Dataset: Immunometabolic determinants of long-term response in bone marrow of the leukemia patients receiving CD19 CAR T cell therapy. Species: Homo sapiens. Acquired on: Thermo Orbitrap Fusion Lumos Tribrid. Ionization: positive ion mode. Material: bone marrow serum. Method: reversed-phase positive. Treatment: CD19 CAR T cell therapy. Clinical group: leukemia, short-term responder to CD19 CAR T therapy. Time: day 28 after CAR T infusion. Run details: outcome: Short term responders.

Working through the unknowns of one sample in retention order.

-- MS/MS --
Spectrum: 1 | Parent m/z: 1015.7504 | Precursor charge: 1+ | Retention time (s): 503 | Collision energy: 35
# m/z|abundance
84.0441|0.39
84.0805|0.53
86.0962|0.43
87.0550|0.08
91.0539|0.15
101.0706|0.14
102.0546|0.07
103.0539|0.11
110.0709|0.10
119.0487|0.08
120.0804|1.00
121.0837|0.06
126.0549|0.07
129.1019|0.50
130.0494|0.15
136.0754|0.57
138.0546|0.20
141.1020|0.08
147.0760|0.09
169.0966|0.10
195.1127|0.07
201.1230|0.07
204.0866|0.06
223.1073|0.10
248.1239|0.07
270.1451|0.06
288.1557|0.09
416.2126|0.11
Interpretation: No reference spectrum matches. No confident formula. By mass alone: 169.0966 C8H13N2O2+, 147.0760 C5H11N2O3+, 141.1020 C7H13N2O+, 138.0546 C7H8NO2+, 136.0754 C8H10NO+, 130.0494 C5H8NO3+, 129.1019 C6H13N2O+, 126.0549 C6H8NO2+, 120.0804 C8H10N+, 110.0709 C5H8N3+, 103.0539 C8H7+, 102.0546 C4H8NO2+, 101.0706 C4H9N2O+, 91.0539 C7H7+, 87.0550 C3H7N2O+, 86.0962 C5H12N+, 84.0805 C5H10N+, 84.0441 C4H6NO+. Commonly read as 136.0754 (tyrosine immonium), 120.0804 (phenylalanine immonium), 86.0962 (leucine or isoleucine immonium), though other structures fit. The spectrum may be mixed.

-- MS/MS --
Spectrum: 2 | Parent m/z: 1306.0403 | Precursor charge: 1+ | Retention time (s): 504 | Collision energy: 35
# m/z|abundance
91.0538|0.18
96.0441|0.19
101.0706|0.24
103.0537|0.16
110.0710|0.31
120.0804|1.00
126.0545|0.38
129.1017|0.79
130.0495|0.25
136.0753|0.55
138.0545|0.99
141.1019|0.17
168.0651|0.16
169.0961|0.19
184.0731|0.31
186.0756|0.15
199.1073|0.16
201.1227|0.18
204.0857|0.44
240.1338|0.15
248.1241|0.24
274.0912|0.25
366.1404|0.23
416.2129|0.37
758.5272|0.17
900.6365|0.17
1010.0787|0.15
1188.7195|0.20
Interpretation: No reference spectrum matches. No confident formula. By mass alone: 168.0651 C8H10NO3+, 141.1019 C7H13N2O+, 138.0545 C7H8NO2+, 136.0753 C8H10NO+, 130.0495 C5H8NO3+, 129.1017 C6H13N2O+, 126.0545 C6H8NO2+, 120.0804 C8H10N+, 110.0710 C5H8N3+, 103.0537 C8H7+, 101.0706 C4H9N2O+, 96.0441 C5H6NO+, 91.0538 C7H7+. Commonly read as 136.0753 (tyrosine immonium), 120.0804 (phenylalanine immonium), 110.0710 (histidine immonium), though other structures fit.

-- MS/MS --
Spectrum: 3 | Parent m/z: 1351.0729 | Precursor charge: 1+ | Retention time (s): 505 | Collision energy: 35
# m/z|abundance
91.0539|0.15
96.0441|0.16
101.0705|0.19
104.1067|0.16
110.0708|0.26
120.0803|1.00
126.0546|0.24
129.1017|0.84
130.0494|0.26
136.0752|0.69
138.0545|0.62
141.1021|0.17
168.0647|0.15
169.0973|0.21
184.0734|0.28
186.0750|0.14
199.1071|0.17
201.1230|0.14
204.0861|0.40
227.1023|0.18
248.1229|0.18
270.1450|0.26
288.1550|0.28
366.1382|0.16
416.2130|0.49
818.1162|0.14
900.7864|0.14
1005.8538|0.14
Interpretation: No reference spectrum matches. No confident formula. By mass alone: 168.0647 C8H10NO3+, 141.1021 C7H13N2O+, 138.0545 C7H8NO2+, 136.0752 C8H10NO+, 130.0494 C5H8NO3+, 129.1017 C6H13N2O+, 126.0546 C6H8NO2+, 120.0803 C8H10N+, 110.0708 C5H8N3+, 104.1067 C5H14NO+, 101.0705 C4H9N2O+, 96.0441 C5H6NO+, 91.0539 C7H7+. Commonly read as 136.0752 (tyrosine immonium), 120.0803 (phenylalanine immonium), 110.0708 (histidine immonium), though other structures fit.

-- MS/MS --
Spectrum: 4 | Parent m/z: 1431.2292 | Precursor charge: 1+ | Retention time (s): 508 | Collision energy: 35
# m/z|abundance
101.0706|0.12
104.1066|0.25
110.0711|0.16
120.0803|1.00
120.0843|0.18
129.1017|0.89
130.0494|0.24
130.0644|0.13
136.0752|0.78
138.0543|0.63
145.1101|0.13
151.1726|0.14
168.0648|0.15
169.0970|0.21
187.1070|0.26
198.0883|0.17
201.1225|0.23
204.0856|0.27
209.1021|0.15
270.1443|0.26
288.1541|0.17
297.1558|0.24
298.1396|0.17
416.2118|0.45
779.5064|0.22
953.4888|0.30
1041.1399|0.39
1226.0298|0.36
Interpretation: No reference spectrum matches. No confident formula. By mass alone: 169.0970 C8H13N2O2+, 168.0648 C8H10NO3+, 138.0543 C7H8NO2+, 136.0752 C8H10NO+, 130.0644 C9H8N+, 130.0494 C5H8NO3+, 129.1017 C6H13N2O+, 120.0803 C8H10N+, 110.0711 C5H8N3+, 104.1066 C5H14NO+, 101.0706 C4H9N2O+. Commonly read as 136.0752 (tyrosine immonium), 120.0803 (phenylalanine immonium), 110.0711 (histidine immonium), though other structures fit.

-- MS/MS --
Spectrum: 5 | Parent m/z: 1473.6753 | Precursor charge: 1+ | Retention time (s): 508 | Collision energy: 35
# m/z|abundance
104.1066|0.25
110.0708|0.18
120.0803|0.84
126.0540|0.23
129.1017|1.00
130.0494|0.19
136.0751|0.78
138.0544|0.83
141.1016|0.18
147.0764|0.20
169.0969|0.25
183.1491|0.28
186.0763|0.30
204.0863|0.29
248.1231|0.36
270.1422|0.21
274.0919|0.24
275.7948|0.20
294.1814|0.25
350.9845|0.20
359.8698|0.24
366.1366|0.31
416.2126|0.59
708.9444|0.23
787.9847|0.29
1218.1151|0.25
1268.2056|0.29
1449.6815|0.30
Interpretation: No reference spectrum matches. No confident formula. By mass alone: 169.0969 C8H13N2O2+, 147.0764 C5H11N2O3+, 141.1016 C7H13N2O+, 138.0544 C7H8NO2+, 136.0751 C8H10NO+, 130.0494 C5H8NO3+, 129.1017 C6H13N2O+, 120.0803 C8H10N+, 110.0708 C5H8N3+, 104.1066 C5H14NO+. Commonly read as 136.0751 (tyrosine immonium), 120.0803 (phenylalanine immonium), 110.0708 (histidine immonium), though other structures fit.

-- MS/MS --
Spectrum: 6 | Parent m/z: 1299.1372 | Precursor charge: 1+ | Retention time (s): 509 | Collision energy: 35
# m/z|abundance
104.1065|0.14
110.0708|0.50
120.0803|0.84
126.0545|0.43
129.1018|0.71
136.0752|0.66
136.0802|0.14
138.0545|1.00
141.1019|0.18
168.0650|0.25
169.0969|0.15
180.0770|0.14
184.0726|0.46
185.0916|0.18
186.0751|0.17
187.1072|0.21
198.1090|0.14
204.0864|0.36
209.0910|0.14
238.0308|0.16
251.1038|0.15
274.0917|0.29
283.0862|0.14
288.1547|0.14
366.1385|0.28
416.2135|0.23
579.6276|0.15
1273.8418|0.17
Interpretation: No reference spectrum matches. No confident formula. By mass alone: 169.0969 C8H13N2O2+, 168.0650 C8H10NO3+, 141.1019 C7H13N2O+, 138.0545 C7H8NO2+, 136.0752 C8H10NO+, 129.1018 C6H13N2O+, 126.0545 C6H8NO2+, 120.0803 C8H10N+, 110.0708 C5H8N3+, 104.1065 C5H14NO+. Commonly read as 136.0752 (tyrosine immonium), 120.0803 (phenylalanine immonium), 110.0708 (histidine immonium), though other structures fit.

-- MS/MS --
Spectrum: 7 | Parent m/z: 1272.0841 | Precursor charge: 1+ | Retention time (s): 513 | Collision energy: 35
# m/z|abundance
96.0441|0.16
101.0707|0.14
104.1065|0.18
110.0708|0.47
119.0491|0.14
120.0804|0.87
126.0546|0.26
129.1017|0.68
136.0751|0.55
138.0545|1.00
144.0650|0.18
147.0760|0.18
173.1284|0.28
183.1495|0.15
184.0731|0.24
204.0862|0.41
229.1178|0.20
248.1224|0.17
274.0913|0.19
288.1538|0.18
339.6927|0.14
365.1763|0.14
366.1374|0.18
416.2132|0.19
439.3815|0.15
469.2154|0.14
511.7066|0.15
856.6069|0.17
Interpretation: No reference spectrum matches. No confident formula. By mass alone: 173.1284 C8H17N2O2+, 147.0760 C5H11N2O3+, 144.0650 C6H10NO3+, 138.0545 C7H8NO2+, 136.0751 C8H10NO+, 129.1017 C6H13N2O+, 126.0546 C6H8NO2+, 120.0804 C8H10N+, 110.0708 C5H8N3+, 104.1065 C5H14NO+, 101.0707 C4H9N2O+, 96.0441 C5H6NO+. Commonly read as 136.0751 (tyrosine immonium), 120.0804 (phenylalanine immonium), 110.0708 (histidine immonium), though other structures fit.

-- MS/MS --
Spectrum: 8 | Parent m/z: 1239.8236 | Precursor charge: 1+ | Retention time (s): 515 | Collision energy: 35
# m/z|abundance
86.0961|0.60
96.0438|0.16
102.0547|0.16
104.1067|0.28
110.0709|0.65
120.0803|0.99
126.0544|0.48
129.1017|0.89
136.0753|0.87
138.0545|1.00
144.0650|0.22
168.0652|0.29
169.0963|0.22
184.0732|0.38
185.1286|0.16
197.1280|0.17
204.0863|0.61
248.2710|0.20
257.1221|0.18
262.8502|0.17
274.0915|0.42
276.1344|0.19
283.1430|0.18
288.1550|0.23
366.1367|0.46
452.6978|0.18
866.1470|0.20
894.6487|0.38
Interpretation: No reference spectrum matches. No confident formula. By mass alone: 169.0963 C8H13N2O2+, 168.0652 C8H10NO3+, 144.0650 C6H10NO3+, 138.0545 C7H8NO2+, 136.0753 C8H10NO+, 129.1017 C6H13N2O+, 126.0544 C6H8NO2+, 120.0803 C8H10N+, 110.0709 C5H8N3+, 104.1067 C5H14NO+, 102.0547 C4H8NO2+, 96.0438 C5H6NO+, 86.0961 C5H12N+. Commonly read as 136.0753 (tyrosine immonium), 120.0803 (phenylalanine immonium), 110.0709 (histidine immonium), though other structures fit.
